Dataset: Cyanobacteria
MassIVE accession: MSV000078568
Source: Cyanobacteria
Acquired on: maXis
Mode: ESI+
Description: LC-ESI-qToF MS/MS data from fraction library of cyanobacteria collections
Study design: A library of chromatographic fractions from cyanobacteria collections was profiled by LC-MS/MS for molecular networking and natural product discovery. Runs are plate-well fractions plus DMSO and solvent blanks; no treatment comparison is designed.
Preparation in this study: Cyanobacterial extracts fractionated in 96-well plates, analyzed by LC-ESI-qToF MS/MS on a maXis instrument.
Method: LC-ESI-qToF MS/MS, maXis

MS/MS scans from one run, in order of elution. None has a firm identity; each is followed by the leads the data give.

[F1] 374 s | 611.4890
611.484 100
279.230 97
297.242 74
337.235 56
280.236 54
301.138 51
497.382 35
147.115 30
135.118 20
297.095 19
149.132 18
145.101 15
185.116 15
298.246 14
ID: Best ion formula, uncertain: C36H67O7+.
Peaks:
- m/z 611.484 C36H67O7+ (precursor)
- m/z 497.382 C29H53O6+
- m/z 337.235 C20H33O4+
- m/z 297.242 C18H33O3+
- m/z 279.230 C18H31O2+
- m/z 185.116 C10H17O3+
- m/z 149.132 C11H17+
- m/z 145.101 C11H13+
- m/z 135.118 C10H15+

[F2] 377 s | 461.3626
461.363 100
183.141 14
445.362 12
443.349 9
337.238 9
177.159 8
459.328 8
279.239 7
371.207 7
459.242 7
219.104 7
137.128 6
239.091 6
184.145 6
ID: Best ion formula, uncertain: C29H49O4+. Another ion of the same compound would help confirm this.

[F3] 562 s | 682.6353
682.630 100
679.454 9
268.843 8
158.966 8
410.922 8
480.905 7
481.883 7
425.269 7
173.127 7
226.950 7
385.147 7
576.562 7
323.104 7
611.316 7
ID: Best ion formula, uncertain: C42H84NO5+. A better scan would help confirm this.

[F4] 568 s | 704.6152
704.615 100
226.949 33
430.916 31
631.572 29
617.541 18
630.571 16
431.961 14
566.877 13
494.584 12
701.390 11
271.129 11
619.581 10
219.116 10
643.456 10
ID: Best ion formula, uncertain: C42H83NNaO5+. Another ion of the same compound would help confirm this.

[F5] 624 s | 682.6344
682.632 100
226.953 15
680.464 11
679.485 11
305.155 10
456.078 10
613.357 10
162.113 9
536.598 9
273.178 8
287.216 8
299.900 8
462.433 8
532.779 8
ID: Best ion formula, uncertain: C42H84NO5+. A better scan would help confirm this.

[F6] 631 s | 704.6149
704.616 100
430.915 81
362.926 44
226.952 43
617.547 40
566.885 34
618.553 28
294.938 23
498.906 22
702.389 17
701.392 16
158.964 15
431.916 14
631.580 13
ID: Best ion formula, uncertain: C42H83NNaO5+. Another ion of the same compound would help confirm this. Some main peaks are unassigned, so the spectrum may be mixed.
